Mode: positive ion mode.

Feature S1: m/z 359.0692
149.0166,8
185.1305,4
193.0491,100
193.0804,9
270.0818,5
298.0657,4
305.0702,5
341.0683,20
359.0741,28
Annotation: Tentative formulas, best first: C17H15N2O5S+ (score 0.18, explains 58%). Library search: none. RT 4.1 min.

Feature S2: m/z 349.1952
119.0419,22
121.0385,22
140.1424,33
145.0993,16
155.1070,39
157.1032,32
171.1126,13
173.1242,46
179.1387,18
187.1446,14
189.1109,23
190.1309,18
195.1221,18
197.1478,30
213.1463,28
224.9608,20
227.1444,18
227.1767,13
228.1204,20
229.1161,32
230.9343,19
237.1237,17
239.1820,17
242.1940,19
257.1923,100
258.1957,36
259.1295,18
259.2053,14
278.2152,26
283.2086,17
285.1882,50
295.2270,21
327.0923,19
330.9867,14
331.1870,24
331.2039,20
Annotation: Losses from the precursor: H2O to 331.1870, C6H10O5 to 187.1446. Small ions: 140.1424 C9H18N+. No formula scored well. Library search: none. RT 4.2 min.

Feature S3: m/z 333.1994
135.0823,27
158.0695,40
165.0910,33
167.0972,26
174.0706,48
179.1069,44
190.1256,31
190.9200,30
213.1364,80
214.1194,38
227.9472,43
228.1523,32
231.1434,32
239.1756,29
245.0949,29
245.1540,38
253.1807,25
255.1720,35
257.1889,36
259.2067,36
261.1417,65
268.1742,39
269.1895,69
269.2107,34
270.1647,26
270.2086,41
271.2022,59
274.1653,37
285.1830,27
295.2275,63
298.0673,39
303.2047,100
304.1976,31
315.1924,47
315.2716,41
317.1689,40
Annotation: Ion formula probably C20H27O4+. The selected precursor is its M+2 isotope peak. RT 4.4 min.

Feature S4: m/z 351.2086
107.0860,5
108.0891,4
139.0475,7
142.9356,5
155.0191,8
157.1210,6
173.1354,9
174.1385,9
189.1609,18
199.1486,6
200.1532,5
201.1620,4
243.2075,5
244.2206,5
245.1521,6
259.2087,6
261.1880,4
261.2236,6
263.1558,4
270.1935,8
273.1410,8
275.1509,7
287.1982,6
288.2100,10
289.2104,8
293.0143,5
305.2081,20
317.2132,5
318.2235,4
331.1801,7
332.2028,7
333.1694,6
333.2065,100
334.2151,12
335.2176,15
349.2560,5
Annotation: Ion formula probably C20H29O5+. The selected precursor is its M+2 isotope peak. RT 4.6 min.

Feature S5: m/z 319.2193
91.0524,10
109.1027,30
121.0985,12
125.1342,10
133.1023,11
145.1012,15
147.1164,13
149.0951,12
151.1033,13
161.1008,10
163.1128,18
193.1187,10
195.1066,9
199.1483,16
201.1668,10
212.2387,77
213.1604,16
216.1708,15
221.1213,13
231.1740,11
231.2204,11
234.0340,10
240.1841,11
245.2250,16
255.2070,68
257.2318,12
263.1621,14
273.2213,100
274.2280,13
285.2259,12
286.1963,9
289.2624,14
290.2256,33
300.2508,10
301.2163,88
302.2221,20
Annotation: Small ions: 125.1342 C9H17+, 109.1027 C8H13+. No formula scored well. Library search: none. RT 4.8 min.

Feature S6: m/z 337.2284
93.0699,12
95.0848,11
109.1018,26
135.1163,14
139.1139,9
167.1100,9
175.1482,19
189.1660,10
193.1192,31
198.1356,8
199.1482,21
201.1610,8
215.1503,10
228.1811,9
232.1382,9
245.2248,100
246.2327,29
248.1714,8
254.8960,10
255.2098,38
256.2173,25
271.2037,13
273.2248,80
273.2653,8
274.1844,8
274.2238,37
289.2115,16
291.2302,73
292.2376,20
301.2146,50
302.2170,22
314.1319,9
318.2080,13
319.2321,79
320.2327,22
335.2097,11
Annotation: Ion formula probably C20H31O4+. The selected precursor is its M+2 isotope peak. RT 4.8 min.

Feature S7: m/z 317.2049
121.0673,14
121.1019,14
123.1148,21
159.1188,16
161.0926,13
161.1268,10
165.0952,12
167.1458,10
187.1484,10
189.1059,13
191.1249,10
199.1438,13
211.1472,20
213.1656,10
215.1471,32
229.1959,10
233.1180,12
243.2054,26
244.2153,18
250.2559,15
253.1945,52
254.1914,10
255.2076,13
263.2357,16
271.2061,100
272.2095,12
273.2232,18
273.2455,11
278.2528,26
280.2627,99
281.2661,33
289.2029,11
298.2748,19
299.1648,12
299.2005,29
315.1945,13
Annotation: Losses from the precursor: C2H2O3 to 243.2054. Small ions: 121.1019 C9H13+. No formula scored well. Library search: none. RT 4.9 min.

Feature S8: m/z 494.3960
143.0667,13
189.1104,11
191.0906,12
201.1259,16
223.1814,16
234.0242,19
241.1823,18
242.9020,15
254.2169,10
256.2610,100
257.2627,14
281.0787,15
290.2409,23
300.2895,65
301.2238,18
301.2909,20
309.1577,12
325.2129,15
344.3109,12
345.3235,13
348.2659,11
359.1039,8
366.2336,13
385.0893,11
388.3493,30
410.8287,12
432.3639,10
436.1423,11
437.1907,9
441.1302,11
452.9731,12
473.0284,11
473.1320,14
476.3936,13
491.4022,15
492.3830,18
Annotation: Tentative formulas, best first: C28H52N3O4+ (score 0.14, explains 67%). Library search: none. RT 4.9 min.

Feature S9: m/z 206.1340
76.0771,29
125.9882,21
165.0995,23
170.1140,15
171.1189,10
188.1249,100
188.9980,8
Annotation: Losses from the precursor: H2O to 188.1249, 2 H2O to 170.1140. Small ions: 76.0771 C3H10NO+. No formula scored well. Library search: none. RT 4.9 min.

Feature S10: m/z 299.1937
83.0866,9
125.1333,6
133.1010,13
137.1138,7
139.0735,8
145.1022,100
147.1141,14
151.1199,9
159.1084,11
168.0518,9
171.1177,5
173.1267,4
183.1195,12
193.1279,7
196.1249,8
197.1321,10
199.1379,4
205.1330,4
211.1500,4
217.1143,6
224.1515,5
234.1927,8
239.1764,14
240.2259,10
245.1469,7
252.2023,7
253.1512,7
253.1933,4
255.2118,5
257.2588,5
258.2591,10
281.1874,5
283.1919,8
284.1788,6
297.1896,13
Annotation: Small ions: 125.1333 C9H17+, 83.0866 C6H11+. No formula scored well. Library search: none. RT 4.9 min.

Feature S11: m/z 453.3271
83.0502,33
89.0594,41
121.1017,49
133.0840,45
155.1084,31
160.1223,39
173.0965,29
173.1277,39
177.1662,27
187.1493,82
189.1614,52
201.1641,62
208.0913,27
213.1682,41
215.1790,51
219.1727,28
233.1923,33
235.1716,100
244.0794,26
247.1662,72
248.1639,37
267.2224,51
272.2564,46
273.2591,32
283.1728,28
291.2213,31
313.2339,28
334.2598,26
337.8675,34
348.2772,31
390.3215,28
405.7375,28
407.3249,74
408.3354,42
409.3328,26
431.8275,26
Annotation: Losses from the precursor: CH2O2 to 407.3249. Small ions: 121.1017 C9H13+, 89.0594 C4H9O2+. Often a marker: 89.0594 (polyethylene glycol unit); isomers are possible. Tentative formulas, best first: C25H45N2O5+ (score 0.20, explains 86%). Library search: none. RT 5.0 min.

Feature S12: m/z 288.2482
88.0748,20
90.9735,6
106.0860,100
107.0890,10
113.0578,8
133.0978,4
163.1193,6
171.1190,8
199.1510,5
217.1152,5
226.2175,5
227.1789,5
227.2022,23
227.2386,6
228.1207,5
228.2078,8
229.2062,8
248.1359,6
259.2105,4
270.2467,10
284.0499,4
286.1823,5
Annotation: Small ions: 88.0748 C4H10NO+. No formula scored well. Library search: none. RT 5.2 min.

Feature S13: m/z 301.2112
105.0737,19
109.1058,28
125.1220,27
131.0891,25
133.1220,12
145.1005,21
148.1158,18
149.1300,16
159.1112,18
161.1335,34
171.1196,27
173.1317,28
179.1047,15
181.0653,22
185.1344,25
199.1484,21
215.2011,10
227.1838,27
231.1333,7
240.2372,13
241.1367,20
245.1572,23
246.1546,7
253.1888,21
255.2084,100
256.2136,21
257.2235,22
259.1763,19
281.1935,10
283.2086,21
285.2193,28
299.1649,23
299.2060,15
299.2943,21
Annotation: Losses from the precursor: CO2 to 257.2235. Small ions: 133.1220 C7H17O2+. Tentative formulas, best first: C15H29N2O4+ (score 0.34, explains 48%). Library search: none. RT 5.3 min.

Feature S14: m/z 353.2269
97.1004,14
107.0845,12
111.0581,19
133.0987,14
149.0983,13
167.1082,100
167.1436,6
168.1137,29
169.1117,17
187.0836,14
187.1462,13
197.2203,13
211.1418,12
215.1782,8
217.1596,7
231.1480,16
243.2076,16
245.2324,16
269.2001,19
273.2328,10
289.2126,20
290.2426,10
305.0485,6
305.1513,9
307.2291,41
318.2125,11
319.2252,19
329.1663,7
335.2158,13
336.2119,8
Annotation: Losses from the precursor: H2O to 335.2158, CH2O2 + H2O to 289.2126. Small ions: 97.1004 C7H13+. No formula scored well. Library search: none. RT 5.3 min.

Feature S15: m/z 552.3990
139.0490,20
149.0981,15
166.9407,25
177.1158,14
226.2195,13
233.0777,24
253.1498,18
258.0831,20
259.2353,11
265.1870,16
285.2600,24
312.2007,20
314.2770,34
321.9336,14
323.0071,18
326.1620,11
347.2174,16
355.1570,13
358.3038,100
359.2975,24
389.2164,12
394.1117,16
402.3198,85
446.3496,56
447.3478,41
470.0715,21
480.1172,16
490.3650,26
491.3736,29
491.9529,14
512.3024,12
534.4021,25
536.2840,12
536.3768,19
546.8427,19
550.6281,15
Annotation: Tentative formulas, best first: C30H54N3O6+ (score 0.28, explains 79%). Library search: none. RT 5.4 min.

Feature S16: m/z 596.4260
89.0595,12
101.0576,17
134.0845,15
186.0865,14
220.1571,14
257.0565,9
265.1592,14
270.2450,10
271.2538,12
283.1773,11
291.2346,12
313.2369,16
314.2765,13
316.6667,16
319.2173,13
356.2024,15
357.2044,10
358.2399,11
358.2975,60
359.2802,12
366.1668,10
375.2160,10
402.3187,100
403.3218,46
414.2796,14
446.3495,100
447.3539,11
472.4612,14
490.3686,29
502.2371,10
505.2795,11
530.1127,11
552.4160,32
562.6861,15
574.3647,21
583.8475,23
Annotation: Small ions: 89.0595 C4H9O2+. Tentative formulas, best first: C32H58N3O7+ (score 0.20, explains 83%). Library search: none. RT 5.4 min.

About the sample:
Mass spectrometer: maXis
Study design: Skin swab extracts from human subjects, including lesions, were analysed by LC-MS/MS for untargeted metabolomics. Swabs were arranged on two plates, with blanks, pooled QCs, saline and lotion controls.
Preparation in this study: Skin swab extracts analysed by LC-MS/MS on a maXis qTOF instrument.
This injection: run type: pooled QC
Dataset: skin swabs
Tags: skin swabs, lesions
Accession: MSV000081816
